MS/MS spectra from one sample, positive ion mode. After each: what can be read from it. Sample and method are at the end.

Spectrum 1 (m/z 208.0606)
84.9600 34
125.9861 4
143.9971 18
149.0599 11 C9H9O2+ (CHNO2 lost)
149.1076 4
162.0553 100 C9H8NO2+ (CH2O2 lost)
208.0610 12 precursor
Result: C10H10NO4+; most likely C10H9NO4 as [M+H]+. No structure assigned. Retention time: 1.5 min.

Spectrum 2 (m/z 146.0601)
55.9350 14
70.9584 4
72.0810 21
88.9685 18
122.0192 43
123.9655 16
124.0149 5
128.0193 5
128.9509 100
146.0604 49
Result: Composition C9H8NO+; not identified further. This scan alone may not settle the call. Some main peaks are unassigned, so the spectrum may be mixed. Retention time: 1.5 min.

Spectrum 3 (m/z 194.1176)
58.0657 17 C3H8N+
107.0493 3 C7H7O+ (C4H9NO lost)
111.9688 3
135.0442 59 C8H7O2+ (C3H9N lost)
194.1178 100 precursor
Result: [M]+ of C11H16NO2; a weak lead is (4-carboxyphenyl)methyl-trimethylazanium, C[N+](C)(C)Cc1ccc(C(=O)O)cc1 or something close to it. Retention time: 1.6 min.
Chance of each structure for C11H16NO2 [M]+: (4-carboxyphenyl)methyl-trimethylazanium, C[N+](C)(C)Cc1ccc(C(=O)O)cc1: 0.48 | (3-carboxyphenyl)methyl-trimethylazanium, C[N+](C)(C)Cc1cccc(C(=O)O)c1: 0.06 | none of these: 0.46

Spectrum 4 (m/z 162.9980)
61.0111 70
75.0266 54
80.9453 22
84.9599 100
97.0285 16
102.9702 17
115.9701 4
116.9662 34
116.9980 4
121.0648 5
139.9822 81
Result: Likely inorganic or metal-containing ion. Retention time: 1.3 min.

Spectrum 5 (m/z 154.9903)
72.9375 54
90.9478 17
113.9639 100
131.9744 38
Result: Likely inorganic or metal-containing ion. Retention time: 1.6 min.

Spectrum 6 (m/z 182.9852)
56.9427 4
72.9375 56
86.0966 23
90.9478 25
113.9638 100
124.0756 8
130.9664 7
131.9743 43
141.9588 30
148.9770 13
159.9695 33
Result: Likely inorganic or metal-containing ion. Retention time: 1.6 min.

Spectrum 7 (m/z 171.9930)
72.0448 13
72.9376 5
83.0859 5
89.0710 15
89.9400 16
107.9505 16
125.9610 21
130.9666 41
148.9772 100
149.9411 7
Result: Likely inorganic or metal-containing ion. Retention time: 1.3 min.

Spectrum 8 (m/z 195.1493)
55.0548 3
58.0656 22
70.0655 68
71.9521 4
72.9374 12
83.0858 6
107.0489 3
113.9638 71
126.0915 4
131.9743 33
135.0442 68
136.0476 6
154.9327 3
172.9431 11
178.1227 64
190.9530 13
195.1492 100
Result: C11H19N2O+; most likely C11H15NO as [M+NH4]+. No structure assigned. Retention time: 1.3 min.

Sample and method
Organism or sample type: Rattus norvegicus
MS platform: Q Exactive
Study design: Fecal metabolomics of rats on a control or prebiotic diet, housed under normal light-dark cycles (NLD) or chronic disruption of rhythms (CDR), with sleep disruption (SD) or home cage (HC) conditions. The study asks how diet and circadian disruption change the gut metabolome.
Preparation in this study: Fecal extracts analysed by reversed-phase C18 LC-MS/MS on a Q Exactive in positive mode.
Setting: chronic disruption of rhythms
Treatment: control diet
Material: feces
Title: ONR Primary - Rat - fecal
Keywords: ONR, Stool, metabolomics, sleep, GNPS
